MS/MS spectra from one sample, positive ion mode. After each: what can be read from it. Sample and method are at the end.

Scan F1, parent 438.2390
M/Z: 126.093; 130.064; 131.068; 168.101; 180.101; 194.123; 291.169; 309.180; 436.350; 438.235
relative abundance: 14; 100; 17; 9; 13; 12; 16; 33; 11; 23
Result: Tentative composition C25H32N3O4+. RT = 3.9 min.
Peaks: 130.064 = C9H8N+ | 168.101 = C9H14NO2+ | 180.101 = C10H14NO2+ | 291.169 = C16H23N2O3+ | 309.180 = C16H25N2O4+ | 438.235 = C25H32N3O4+ precursor

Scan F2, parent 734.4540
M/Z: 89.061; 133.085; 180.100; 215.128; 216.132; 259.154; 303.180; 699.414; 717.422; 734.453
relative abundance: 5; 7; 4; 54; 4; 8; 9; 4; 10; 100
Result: C33H68NO16+; most likely C33H64O16 as [M+NH4]+. No structure assigned. RT = 4.0 min.
Peaks: 133.085 = C6H13O3+ | 215.128 = C11H19O4+ | 259.154 = C13H23O5+ | 303.180 = C15H27O6+ | 699.414 = C33H63O15+ (H2O + NH3 lost) | 717.422 = C33H65O16+ (NH3 lost) | 734.453 = C33H68NO16+ precursor

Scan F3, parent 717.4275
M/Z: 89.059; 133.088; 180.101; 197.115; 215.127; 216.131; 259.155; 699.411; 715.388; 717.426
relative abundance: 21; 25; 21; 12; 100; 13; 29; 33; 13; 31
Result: C33H65O16+; most likely C33H64O16 as [M+H]+. No structure assigned. This scan alone may not settle the call. RT = 4.0 min.
Chance of each structure for C33H64O16 [M+H]+: O=C(O)CCCCCCCC(=O)OCCOCCOCCOCCOCCOCCOCCOCCOCCOCCOCCOCCO (in silico) 0.17 | other 0.83
Peaks: 89.059 = C4H9O2+ | 215.127 = C11H19O4+ | 699.411 = C33H63O15+ (H2O lost) | 717.426 = C33H65O16+ precursor

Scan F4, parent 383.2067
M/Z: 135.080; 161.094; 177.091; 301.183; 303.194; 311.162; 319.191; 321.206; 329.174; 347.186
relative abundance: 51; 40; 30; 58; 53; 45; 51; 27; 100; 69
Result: C20H31O7+; most likely C20H30O7 as [M+H]+. No structure assigned. RT = 4.0 min.
Peaks: 135.080 = C9H11O+ | 177.091 = C11H13O2+ | 303.194 = C19H27O3+ (CH4O4 lost) | 311.162 = C20H23O3+ (H8O4 lost) | 321.206 = C19H29O4+ (CH2O3 lost) | 329.174 = C20H25O4+ (3 H2O lost) | 347.186 = C20H27O5+ (2 H2O lost)

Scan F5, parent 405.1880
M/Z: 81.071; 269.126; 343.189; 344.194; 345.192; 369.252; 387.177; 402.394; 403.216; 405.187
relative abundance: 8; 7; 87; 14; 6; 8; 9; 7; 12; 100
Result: Tentative composition C20H30NaO7+. RT = 4.0 min

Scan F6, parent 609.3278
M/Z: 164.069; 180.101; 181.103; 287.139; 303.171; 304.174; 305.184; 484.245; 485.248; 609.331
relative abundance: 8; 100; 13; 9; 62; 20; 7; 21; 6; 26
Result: C33H45N4O7+; most likely C33H44N4O7 as [M+H]+. No structure assigned. Likely class: Tetrapyrroles and derivatives. RT = 4.0 min.
Chance of each structure for C33H44N4O7 [M+H]+: CCC1=C(C)C(Cc2[nH]c(Cc3[nH]c(CC4NC(=O)C(C)=C4CCO)c(C)c3CCC(=O)O)c(CCC(=O)O)c2C)NC1=O 0.30 | CC=C1C(=O)NC(Cc2[nH]c(Cc3[nH]c(=CC4NC(=O)C(C)C4CC)c(=CO)c3CCC(=O)O)c(CCC(=O)O)c2C)C1C 0.04 | CCC1C(=O)NC(Cc2[nH]c(Cc3[nH]c(C=C4NC(=O)C(C)C4CC)c(C)c3CCC(=O)O)c(CCC(=O)O)c2C)C1=CO 0.04 | other 0.62
Peaks: 180.101 = C10H14NO2+ | 287.139 = C16H19N2O3+ | 303.171 = C17H23N2O3+ | 305.184 = C17H25N2O3+ | 609.331 = C33H45N4O7+ precursor

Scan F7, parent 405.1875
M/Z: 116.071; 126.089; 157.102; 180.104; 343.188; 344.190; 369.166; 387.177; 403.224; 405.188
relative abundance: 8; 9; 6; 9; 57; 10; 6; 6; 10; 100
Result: Tentative composition C20H30NaO7+. RT = 4.0 min.
Peaks: 343.188 = C19H28NaO4+ (CH2O3 lost) | 387.177 = C20H28NaO6+ (H2O lost) | 405.188 = C20H30NaO7+ precursor

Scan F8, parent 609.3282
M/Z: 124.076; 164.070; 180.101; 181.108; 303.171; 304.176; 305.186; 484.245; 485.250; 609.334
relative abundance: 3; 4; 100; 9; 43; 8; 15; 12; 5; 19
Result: C33H45N4O7+; most likely C33H44N4O7 as [M+H]+. No structure assigned. Likely class: Tetrapyrroles and derivatives. RT = 4.0 min.
Chance of each structure for C33H44N4O7 [M+H]+: CCC1=C(C)C(Cc2[nH]c(Cc3[nH]c(CC4NC(=O)C(C)=C4CCO)c(C)c3CCC(=O)O)c(CCC(=O)O)c2C)NC1=O 0.30 | CC=C1C(=O)NC(Cc2[nH]c(Cc3[nH]c(=CC4NC(=O)C(C)C4CC)c(=CO)c3CCC(=O)O)c(CCC(=O)O)c2C)C1C 0.04 | CCC1C(=O)NC(Cc2[nH]c(Cc3[nH]c(C=C4NC(=O)C(C)C4CC)c(C)c3CCC(=O)O)c(CCC(=O)O)c2C)C1=CO 0.04 | other 0.62
Peaks: 164.070 = C9H10NO2+ | 180.101 = C10H14NO2+ | 181.108 = C8H13N4O+ | 303.171 = C17H23N2O3+ | 305.186 = C17H25N2O3+

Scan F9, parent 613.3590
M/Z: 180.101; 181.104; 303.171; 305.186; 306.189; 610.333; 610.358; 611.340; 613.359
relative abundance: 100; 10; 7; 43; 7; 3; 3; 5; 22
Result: C33H49N4O7+; most likely C33H48N4O7 as [M+H]+. No structure assigned. RT = 4.0 min.
Peaks: 180.101 = C10H14NO2+ | 303.171 = C17H23N2O3+ | 305.186 = C17H25N2O3+ | 613.359 = C33H49N4O7+ precursor

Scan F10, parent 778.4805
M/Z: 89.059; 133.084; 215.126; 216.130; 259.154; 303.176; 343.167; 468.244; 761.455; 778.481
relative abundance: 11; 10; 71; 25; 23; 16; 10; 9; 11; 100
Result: C35H72NO17+; most likely C35H68O17 as [M+NH4]+. No structure assigned. This scan alone may not settle the call. RT = 4.0 min.
Chance of each structure for C35H68O17 [M+NH4]+: O=C(O)CCCCCCCC(=O)OCCOCCOCCOCCOCCOCCOCCOCCOCCOCCOCCOCCOCCO (in silico) 0.18 | other 0.82
Peaks: 89.059 = C4H9O2+ | 215.126 = C11H19O4+ | 259.154 = C13H23O5+ | 343.167 = C24H23O2+ | 778.481 = C35H72NO17+ precursor

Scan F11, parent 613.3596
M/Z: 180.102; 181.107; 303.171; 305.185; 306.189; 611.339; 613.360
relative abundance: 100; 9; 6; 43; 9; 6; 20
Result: C33H49N4O7+; most likely C33H48N4O7 as [M+H]+. No structure assigned. Likely class: Tetrapyrroles and derivatives. RT = 4.0 min.
Peaks: 180.102 = C10H14NO2+ | 303.171 = C17H23N2O3+ | 305.185 = C17H25N2O3+ | 613.360 = C33H49N4O7+ precursor

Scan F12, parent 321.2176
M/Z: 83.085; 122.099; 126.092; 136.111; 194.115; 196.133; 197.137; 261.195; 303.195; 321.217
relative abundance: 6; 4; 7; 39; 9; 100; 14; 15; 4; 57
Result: Tentative composition C18H29N2O3+. RT = 4.0 min.
Peaks: 83.085 = C6H11+ | 126.092 = C7H12NO+ | 136.111 = C9H14N+ | 196.133 = C11H18NO2+ | 261.195 = C16H25N2O+ (C2H4O2 lost) | 321.217 = C18H29N2O3+ precursor

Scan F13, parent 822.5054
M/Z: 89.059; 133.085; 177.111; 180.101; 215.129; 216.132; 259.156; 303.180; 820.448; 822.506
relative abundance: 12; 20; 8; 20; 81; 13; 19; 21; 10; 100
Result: Tentative composition C37H76NO18+. This scan alone may not settle the call. RT = 4.0 min.
Peaks: 89.059 = C4H9O2+ | 133.085 = C6H13O3+ | 177.111 = C8H17O4+ | 180.101 = C10H14NO2+ | 215.129 = C14H17NO+• | 259.156 = C16H21NO2+• | 303.180 = C15H27O6+ | 822.506 = C37H76NO18+ precursor

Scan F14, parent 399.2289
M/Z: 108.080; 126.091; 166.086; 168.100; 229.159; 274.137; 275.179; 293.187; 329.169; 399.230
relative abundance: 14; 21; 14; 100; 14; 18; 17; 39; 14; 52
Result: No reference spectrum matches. No confident formula. Fragments with one fitting formula: 108.080 C7H10N+. RT = 4.0 min

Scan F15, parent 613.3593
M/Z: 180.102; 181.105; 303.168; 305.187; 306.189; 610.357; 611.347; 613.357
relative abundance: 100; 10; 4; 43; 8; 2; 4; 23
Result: C33H49N4O7+; most likely C33H48N4O7 as [M+H]+. No structure assigned. Likely class: Tetrapyrroles and derivatives. RT = 4.0 min.
Peaks: 180.102 = C10H14NO2+ | 305.187 = C17H25N2O3+ | 613.357 = C33H49N4O7+ precursor

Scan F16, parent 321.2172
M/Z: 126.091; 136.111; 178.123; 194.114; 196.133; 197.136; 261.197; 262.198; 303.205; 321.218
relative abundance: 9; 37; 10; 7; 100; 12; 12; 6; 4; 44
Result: Tentative composition C18H29N2O3+. RT = 4.0 min.
Peaks: 126.091 = C7H12NO+ | 136.111 = C9H14N+ | 178.123 = C11H16NO+ | 196.133 = C11H18NO2+ | 303.205 = C18H27N2O2+ (H2O lost) | 321.218 = C18H29N2O3+ precursor

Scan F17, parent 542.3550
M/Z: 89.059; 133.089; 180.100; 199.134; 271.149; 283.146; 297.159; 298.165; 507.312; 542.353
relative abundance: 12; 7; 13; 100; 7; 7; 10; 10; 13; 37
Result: Tentative composition C25H52NO11+. This scan alone may not settle the call. RT = 4.1 min.
Peaks: 89.059 = C4H9O2+ | 199.134 = C14H17N+• | 283.146 = C22H19+ | 298.165 = C15H24NO5+ | 507.312 = C25H47O10+ (H2O + NH3 lost) | 542.353 = C25H52NO11+ precursor

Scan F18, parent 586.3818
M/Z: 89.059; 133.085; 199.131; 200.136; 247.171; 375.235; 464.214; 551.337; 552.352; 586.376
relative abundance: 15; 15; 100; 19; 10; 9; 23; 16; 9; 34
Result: Tentative composition C27H56NO12+. This scan alone may not settle the call. RT = 4.1 min

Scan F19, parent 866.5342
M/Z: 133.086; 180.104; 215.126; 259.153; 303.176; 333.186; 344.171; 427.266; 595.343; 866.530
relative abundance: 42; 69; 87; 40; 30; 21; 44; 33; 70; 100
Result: The ion is C39H80NO19+. This scan alone may not settle the call. RT = 4.1 min

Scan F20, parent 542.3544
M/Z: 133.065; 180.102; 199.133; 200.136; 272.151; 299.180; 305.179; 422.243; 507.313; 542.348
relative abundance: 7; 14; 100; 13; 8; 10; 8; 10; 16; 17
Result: Tentative composition C25H52NO11+. This scan alone may not settle the call. RT = 4.1 min.
Peaks: 133.065 = C9H9O+ | 180.102 = C10H14NO2+ | 199.133 = C11H19O3+ | 507.313 = C25H47O10+ (H2O + NH3 lost) | 542.348 = C25H52NO11+ precursor

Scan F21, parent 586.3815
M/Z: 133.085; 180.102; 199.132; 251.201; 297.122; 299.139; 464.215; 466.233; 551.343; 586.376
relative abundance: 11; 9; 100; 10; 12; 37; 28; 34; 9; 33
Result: C27H56NO12+; most likely C27H52O12 as [M+NH4]+. No structure assigned. This scan alone may not settle the call. RT = 4.1 min.
Peaks: 133.085 = C6H13O3+ | 180.102 = C10H14NO2+ | 199.132 = C11H19O3+ | 251.201 = C16H27O2+ | 551.343 = C27H51O11+ (H2O + NH3 lost) | 586.376 = C27H56NO12+ precursor

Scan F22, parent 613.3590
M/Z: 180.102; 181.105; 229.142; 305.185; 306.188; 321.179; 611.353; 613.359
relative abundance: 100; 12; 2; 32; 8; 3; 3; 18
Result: Tentative composition C33H49N4O7+. Likely class: Tetrapyrroles and derivatives. RT = 4.1 min.
Peaks: 180.102 = C10H14NO2+ | 305.185 = C17H25N2O3+

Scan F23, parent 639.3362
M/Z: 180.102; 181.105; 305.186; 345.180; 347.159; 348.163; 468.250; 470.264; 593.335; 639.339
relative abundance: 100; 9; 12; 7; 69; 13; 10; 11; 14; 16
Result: C34H47N4O8+; most likely C34H46N4O8 as [M+H]+. No structure assigned. RT = 4.1 min.
Peaks: 180.102 = C10H14NO2+ | 305.186 = C17H25N2O3+ | 345.180 = C19H25N2O4+ | 347.159 = C18H23N2O5+ | 470.264 = C26H36N3O5+ | 593.335 = C33H45N4O6+ (CH2O2 lost) | 639.339 = C34H47N4O8+ precursor

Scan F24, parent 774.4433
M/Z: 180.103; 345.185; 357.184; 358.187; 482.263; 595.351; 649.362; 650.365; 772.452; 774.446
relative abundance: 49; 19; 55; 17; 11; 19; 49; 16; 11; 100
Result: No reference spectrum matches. No confident formula. RT = 4.1 min

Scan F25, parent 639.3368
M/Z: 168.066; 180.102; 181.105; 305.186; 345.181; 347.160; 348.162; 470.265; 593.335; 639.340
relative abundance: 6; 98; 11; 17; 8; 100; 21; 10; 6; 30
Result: C34H47N4O8+; most likely C34H46N4O8 as [M+H]+. No structure assigned. RT = 4.1 min.
Peaks: 168.066 = C8H10NO3+ | 180.102 = C10H14NO2+ | 305.186 = C17H25N2O3+ | 345.181 = C19H25N2O4+ | 347.160 = C18H23N2O5+ | 470.265 = C26H36N3O5+ | 639.340 = C34H47N4O8+ precursor

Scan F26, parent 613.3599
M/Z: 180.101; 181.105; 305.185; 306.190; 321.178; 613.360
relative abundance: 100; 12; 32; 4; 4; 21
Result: Tentative composition C33H49N4O7+. Likely class: Tetrapyrroles and derivatives. RT = 4.1 min.
Peaks: 180.101 = C10H14NO2+ | 305.185 = C17H25N2O3+ | 613.360 = C33H49N4O7+ precursor

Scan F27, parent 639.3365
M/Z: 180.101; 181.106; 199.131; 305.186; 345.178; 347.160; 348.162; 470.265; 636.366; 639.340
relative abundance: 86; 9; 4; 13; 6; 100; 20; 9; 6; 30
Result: C34H47N4O8+; most likely C34H46N4O8 as [M+H]+. No structure assigned. RT = 4.1 min.
Peaks: 180.101 = C10H14NO2+ | 305.186 = C17H25N2O3+ | 345.178 = C19H25N2O4+ | 347.160 = C18H23N2O5+ | 639.340 = C34H47N4O8+ precursor

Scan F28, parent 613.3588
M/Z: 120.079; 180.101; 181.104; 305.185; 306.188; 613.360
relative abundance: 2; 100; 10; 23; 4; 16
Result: Tentative composition C33H49N4O7+. Likely class: Tetrapyrroles and derivatives. RT = 4.1 min.
Peaks: 180.101 = C10H14NO2+ | 305.185 = C17H25N2O3+ | 613.360 = C33H49N4O7+ precursor

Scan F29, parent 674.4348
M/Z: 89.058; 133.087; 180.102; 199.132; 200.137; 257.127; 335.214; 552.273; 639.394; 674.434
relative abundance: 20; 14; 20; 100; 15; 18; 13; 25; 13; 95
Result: Tentative composition C31H64NO14+. This scan alone may not settle the call. RT = 4.2 min.
Peaks: 180.102 = C10H14NO2+ | 199.132 = C11H19O3+ | 639.394 = C31H59O13+ (H2O + NH3 lost) | 674.434 = C31H64NO14+ precursor

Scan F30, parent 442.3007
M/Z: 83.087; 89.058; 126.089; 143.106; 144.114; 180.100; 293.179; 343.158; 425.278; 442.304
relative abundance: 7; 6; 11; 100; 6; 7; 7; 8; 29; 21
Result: Tentatively CCCCCC(=O)OCCOCCOCCOCCOCCOCCOCCO (C20H40O9, [M+NH4]+). This scan alone may not settle the call. RT = 4.2 min.
Chance of each structure for C20H40O9 [M+NH4]+: CCCCCC(=O)OCCOCCOCCOCCOCCOCCOCCO 0.70 | other 0.30
Peaks: 143.106 = C8H15O2+ | 442.304 = C20H44NO9+ precursor

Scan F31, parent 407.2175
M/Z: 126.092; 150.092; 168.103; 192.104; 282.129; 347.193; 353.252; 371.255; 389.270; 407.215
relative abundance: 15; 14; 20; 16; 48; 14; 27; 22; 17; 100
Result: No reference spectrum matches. No confident formula. Fragments with one fitting formula: 150.092 C9H12NO+, 126.092 C7H12NO+. RT = 4.2 min

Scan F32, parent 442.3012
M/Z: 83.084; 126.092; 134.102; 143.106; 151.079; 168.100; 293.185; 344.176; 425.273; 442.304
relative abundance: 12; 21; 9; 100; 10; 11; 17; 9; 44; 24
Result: The ion is C20H44NO9+. This scan alone may not settle the call. RT = 4.2 min.
Peaks: 83.084 = C6H11+ | 143.106 = C8H15O2+ | 425.273 = C20H41O9+ (NH3 lost) | 442.304 = C20H44NO9+ precursor

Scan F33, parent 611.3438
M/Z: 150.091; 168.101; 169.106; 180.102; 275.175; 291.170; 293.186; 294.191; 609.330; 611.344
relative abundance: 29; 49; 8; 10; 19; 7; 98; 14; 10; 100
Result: C33H47N4O7+; most likely C33H46N4O7 as [M+H]+. No structure assigned. Likely class: Tetrapyrroles and derivatives. RT = 4.2 min.
Peaks: 150.091 = C9H12NO+ | 168.101 = C9H14NO2+ | 180.102 = C10H14NO2+ | 275.175 = C16H23N2O2+ | 291.170 = C16H23N2O3+ | 293.186 = C16H25N2O3+ | 611.344 = C33H47N4O7+ precursor

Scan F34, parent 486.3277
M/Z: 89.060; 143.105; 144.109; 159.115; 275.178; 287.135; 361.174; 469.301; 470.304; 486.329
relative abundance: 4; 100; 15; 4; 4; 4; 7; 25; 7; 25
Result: Tentative composition C22H48NO10+. This ion alone may not settle the call. RT = 4.2 min.
Peaks: 89.060 = C4H9O2+ | 143.105 = C8H15O2+ | 469.301 = C22H45O10+ (NH3 lost) | 486.329 = C22H48NO10+ precursor

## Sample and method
Source: Homo sapiens
Mass spectrometer: maXis impact HD
Method: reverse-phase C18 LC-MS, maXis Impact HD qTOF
Extract: 90% ethanol-water
Material: stool (fecal swab)
Study: American Gut Phase 1 - Metabolomics
Repository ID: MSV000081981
